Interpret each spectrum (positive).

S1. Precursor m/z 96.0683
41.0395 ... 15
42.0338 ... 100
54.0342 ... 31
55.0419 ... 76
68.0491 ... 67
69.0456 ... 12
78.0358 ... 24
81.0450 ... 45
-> Fragments with one fitting formula: 81.0450 C4H5N2+, 68.0491 C4H6N+, 54.0342 C3H4N+, 42.0338 C2H4N+. tR 13.3 min.

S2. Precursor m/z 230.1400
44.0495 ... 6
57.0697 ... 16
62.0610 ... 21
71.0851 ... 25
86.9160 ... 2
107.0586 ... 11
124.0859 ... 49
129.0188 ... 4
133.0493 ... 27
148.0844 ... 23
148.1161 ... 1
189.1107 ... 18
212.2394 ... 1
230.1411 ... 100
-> Best ion formula, uncertain: C12H16N5+. The call may need more than this one scan. tR 13.7 min.

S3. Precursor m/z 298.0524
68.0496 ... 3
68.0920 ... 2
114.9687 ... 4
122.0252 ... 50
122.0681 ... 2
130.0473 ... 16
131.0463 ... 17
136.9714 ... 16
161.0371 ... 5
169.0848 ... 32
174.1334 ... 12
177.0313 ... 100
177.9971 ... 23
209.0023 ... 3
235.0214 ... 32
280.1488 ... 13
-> Best ion formula, uncertain: C8H16N3O5S2+. tR 14.4 min.

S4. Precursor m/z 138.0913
42.0336 ... 12 "C2H4N+"
43.0195 ... 7
67.0542 ... 3 "C5H7+"
69.0681 ... 4
77.0373 ... 8
94.0632 ... 1
95.0728 ... 9
96.0812 ... 28 "C6H10N+"
111.0530 ... 4
111.0737 ... 1
120.0787 ... 8
121.0873 ... 33
122.0613 ... 6
123.0672 ... 26 "C7H9NO+•"
123.0963 ... 2
138.0910 ... 100 "precursor"
-> Ion C8H12NO+, likely [M+H]+ of C8H11NO; structure open. tR 13.4 min.
Chance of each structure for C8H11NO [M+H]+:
- 4-Dimethylaminophenol, CN(C)c1ccc(O)cc1: 0.20
- 2-Ethyl-3-hydroxy-6-methylpyridine, CCc1nc(C)ccc1O: 0.14
- N-(4,4-dimethylcyclohexa-2,5-dien-1-ylidene)hydroxylamine, CC1(C)C=CC(=NO)C=C1: 0.05
- something else: 0.61

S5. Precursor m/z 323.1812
84.0807 ... 9 "C5H10N+"
85.0851 ... 13
98.0962 ... 100 "C6H12N+"
100.1124 ... 40 "C6H14N+"
111.0433 ... 10 "C6H7O2+"
128.0701 ... 11 "C6H10NO2+"
130.0461 ... 6
130.0834 ... 16
145.1052 ... 10
161.1275 ... 31 "C7H17N2O2+"
164.1067 ... 13 "C10H14NO+"
180.0854 ... 10
189.1404 ... 7
192.9818 ... 14
193.1391 ... 6
212.1262 ... 29
220.9956 ... 9
234.0355 ... 11
246.1329 ... 13 "C11H20NO5+"
256.1169 ... 24 "C12H18NO5+"
274.1292 ... 11 "C12H20NO6+"
305.1753 ... 7
-> Best ion formula, uncertain: C13H27N2O7+. tR 13.7 min.

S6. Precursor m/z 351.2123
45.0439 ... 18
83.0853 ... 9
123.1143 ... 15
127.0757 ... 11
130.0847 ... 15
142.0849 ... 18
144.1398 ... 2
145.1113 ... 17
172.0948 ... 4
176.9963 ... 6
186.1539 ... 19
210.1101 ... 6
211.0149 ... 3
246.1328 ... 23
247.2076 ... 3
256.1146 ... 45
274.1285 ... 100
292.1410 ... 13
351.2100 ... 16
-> Fragments with one fitting formula: 127.0757 C7H11O2+, 83.0853 C6H11+. tR 13.6 min.

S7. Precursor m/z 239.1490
43.0174 ... 16 "C2H3O+"
45.0340 ... 100 "C2H5O+"
84.0802 ... 6
89.0592 ... 63 "C4H9O2+"
92.0510 ... 4
95.0859 ... 10 "C7H11+"
133.1051 ... 8
-> Tentatively pentaethylene glycol, OCCOCCOCCOCCOCCO or a related isomer (C10H22O6, [M+H]+). tR 13.0 min.
Chance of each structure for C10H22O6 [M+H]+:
- pentaethylene glycol, OCCOCCOCCOCCOCCO: 0.25
- something else: 0.75

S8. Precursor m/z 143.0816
44.0500 ... 16 "C2H6N+"
45.0450 ... 4
56.0495 ... 100 "C3H6N+"
58.0654 ... 13 "C3H8N+"
70.0634 ... 11
84.0669 ... 7
96.0647 ... 9
98.0828 ... 11
99.0889 ... 12
128.0607 ... 4
128.0942 ... 13
143.0816 ... 9 "precursor"
-> Best ion formula, uncertain: C6H11N2O2+. This scan alone may not settle the call. tR 14.2 min.

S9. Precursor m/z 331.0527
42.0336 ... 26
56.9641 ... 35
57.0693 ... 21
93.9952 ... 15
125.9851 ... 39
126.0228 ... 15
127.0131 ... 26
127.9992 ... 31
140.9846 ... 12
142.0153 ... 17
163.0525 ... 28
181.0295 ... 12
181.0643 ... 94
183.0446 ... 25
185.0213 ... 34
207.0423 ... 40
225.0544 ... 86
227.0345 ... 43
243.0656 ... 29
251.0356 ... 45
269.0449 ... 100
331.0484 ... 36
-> Fragments with one fitting formula: 57.0693 C4H9+, 42.0336 C2H4N+. tR 14.0 min.

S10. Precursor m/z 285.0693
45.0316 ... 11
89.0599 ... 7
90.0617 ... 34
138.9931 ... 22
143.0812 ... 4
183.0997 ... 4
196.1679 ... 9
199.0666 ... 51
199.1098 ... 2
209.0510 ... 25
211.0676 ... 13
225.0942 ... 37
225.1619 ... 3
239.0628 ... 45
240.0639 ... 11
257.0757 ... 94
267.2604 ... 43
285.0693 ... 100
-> Composition C9H14N2NaO7+; not identified further. Another ion of the same compound would help confirm this. tR 13.9 min.

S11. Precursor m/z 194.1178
58.0644 ... 39 "C3H8N+"
85.0668 ... 19
97.0742 ... 13
107.0469 ... 6
122.0927 ... 21
135.0440 ... 100 "C8H7O2+"
135.0898 ... 15
152.0813 ... 5
152.9008 ... 7
174.0716 ... 11
194.1169 ... 21 "precursor"
-> Best ion formula, uncertain: C11H16NO2+. The call may need more than this one scan. tR 13.4 min.

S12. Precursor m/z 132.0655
42.0339 ... 51 "C2H4N+"
43.0294 ... 14
44.0495 ... 29 "C2H6N+"
45.0340 ... 51 "C2H5O+"
56.0501 ... 100 "C3H6N+"
60.0439 ... 11 "C2H6NO+"
62.9293 ... 61
67.9344 ... 20
72.9362 ... 5
74.0592 ... 37 "C3H8NO+"
86.0576 ... 13
-> Ion C5H10NO3+, likely [M+H]+ of C5H9NO3; structure open. tR 13.2 min.
Chance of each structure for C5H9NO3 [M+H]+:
- 3-(2-hydroxyethyl)-1,3-oxazolidin-5-one, O=C1CN(CCO)CO1: 0.05
- 2-(1,3-oxazolidin-3-yl)acetic acid, O=C(O)CN1CCOC1: 0.05
- something else: 0.90

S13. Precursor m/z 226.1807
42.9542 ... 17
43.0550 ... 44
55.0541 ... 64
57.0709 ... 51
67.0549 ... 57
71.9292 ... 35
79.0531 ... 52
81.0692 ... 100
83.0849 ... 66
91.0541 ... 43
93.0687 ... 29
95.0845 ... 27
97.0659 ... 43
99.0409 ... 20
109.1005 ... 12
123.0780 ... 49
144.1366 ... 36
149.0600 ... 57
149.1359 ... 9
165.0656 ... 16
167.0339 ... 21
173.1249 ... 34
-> Best ion formula, uncertain: C13H24NO2+. tR 18.7 min.

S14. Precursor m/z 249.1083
44.0505 ... 23 "C2H6N+"
56.0492 ... 9 "C3H6N+"
58.0664 ... 10
74.0617 ... 10
88.0381 ... 2
98.0949 ... 6
107.0886 ... 4
114.0512 ... 4
116.0702 ... 100 "C5H10NO2+"
132.0638 ... 14
160.0594 ... 10 "C6H10NO4+"
249.1086 ... 15 "precursor"
-> Best ion formula, uncertain: C9H17N2O6+. The call may need more than this one scan. tR 14.3 min.
Chance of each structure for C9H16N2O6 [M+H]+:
- gamma-glutamylthreonine, CC(O)C(NC(=O)CCC(N)C(=O)O)C(=O)O: 0.19
- something else: 0.81

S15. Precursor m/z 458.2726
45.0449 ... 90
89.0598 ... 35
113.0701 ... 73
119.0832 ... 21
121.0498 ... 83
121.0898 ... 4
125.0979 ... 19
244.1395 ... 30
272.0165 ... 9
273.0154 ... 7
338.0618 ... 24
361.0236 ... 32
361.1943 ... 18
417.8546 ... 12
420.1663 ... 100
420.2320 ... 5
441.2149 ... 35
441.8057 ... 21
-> Fragments with one fitting formula: 121.0498 C4H9O4+, 89.0598 C4H9O2+. Commonly read as 89.0598 (polyethylene glycol unit), though other structures fit. tR 13.2 min.

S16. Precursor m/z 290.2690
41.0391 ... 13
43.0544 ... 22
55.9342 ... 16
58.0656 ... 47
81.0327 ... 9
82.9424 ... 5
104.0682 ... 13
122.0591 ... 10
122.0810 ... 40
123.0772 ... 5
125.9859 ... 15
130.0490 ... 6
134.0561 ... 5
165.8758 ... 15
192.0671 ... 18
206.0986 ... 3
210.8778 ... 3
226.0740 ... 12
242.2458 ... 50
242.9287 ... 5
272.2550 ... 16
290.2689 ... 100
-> Ion C16H36NO3+, likely [M+H]+ of C16H35NO3; structure open. tR 13.0 min.

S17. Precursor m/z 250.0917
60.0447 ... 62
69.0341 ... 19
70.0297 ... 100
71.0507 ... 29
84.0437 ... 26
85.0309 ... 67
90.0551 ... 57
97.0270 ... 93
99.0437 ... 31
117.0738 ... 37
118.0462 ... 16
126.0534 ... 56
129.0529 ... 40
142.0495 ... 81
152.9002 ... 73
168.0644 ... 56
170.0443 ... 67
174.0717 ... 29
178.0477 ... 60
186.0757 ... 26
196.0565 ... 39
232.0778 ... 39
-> Best ion formula, uncertain: C9H16NO7+. tR 13.1 min.

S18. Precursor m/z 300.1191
81.0326 ... 18 "C5H5O+"
84.0792 ... 10
89.0593 ... 67 "C4H9O2+"
95.0616 ... 41
96.0427 ... 15
108.0548 ... 11 "C5H6N3+"
110.0705 ... 32 "C5H8N3+"
111.0470 ... 10
133.0849 ... 10
136.0860 ... 21 "C7H10N3+"
137.0564 ... 11 "C3H9N2O4+"
164.8744 ... 8
174.0992 ... 7
179.1000 ... 10
190.0957 ... 100
191.0998 ... 15
194.0887 ... 35
202.0977 ... 7 "C11H12N3O+"
210.1839 ... 15
220.1082 ... 34 "C11H14N3O2+"
238.1200 ... 18
256.1328 ... 6
-> Composition C12H18N3O6+; not identified further. Likely class: Carboxylic acids and derivatives. This scan alone may not settle the call. tR 13.5 min.
Chance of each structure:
- O=C(O)CCCC(NC(Cc1cnc[nH]1)C(=O)O)C(=O)O as [M+H]+: 0.07
- <small>D</small>-Fructose-<small>L</small>-histidine, O=C(O)C(Cc1cnc[nH]1)NCC(=O)C(O)C(O)C(O)CO as [M+H-H2O]+: 0.05
- something else: 0.88

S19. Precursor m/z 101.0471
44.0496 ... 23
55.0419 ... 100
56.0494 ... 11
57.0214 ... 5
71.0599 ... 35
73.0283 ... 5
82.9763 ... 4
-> Mass differences fit CH2O2 to 55.0419. Fragments with one fitting formula: 56.0494 C3H6N+, 44.0496 C2H6N+. tR 14.1 min.

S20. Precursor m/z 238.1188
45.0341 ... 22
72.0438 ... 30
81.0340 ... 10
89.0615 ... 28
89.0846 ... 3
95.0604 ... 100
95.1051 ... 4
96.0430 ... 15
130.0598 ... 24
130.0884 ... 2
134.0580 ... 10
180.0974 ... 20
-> Fragments with one fitting formula: 95.0604 C5H7N2+, 81.0340 C5H5O+, 72.0438 C3H6NO+. tR 13.5 min.

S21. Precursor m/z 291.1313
56.0489 ... 6 "C3H6N+"
59.0589 ... 4
60.0434 ... 11
70.0645 ... 5 "C4H8N+"
74.0589 ... 18
85.0761 ... 4
86.0605 ... 19 "C4H8NO+"
87.0543 ... 8 "C3H7N2O+"
88.0393 ... 12 "C3H6NO2+"
114.0554 ... 8 "C5H8NO2+"
127.0641 ... 5
130.0491 ... 17 "C5H8NO3+"
131.0804 ... 7
132.0658 ... 44 "C5H10NO3+"
158.0935 ... 15
159.0760 ... 36 "C6H11N2O3+"
159.1344 ... 4
160.0605 ... 100 "C6H10NO4+"
183.1404 ... 6
243.2511 ... 6
246.1102 ... 4
247.0931 ... 4 "C9H15N2O6+"
-> Tentatively NC(=O)CN(CCN(CC(=O)O)CC(=O)O)CC(N)=O or a related isomer (C10H18N4O6, [M+H]+). Likely class: Carboxylic acids and derivatives. tR 14.3 min.
Chance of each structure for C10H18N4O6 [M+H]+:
- NC(=O)CN(CCN(CC(=O)O)CC(=O)O)CC(N)=O: 0.32
- NC(=O)CN(CCN(CC(N)=O)CC(=O)O)CC(=O)O: 0.15
- NC(=O)CN(CCN(CNC=O)CC(=O)O)COC=O: 0.04
- something else: 0.49

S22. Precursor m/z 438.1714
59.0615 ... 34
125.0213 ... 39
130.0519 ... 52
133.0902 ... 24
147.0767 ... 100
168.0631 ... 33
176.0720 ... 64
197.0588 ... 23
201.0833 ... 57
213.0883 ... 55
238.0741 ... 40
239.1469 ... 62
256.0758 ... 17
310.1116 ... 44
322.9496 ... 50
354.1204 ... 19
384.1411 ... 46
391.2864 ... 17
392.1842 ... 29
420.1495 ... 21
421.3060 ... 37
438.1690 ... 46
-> Mass differences fit 3 H2O to 384.1411. Fragments with one fitting formula: 147.0767 C5H11N2O3+. tR 13.9 min.

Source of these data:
Species: Homo sapiens
Mass spectrometer: 6545 Q-TOF LC/MS
Study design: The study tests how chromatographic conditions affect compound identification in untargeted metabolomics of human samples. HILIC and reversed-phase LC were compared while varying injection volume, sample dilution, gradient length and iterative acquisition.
Dose: 2 uL injection
Study: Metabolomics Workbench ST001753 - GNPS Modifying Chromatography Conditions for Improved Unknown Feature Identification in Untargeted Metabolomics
Tags: GNPS
Repository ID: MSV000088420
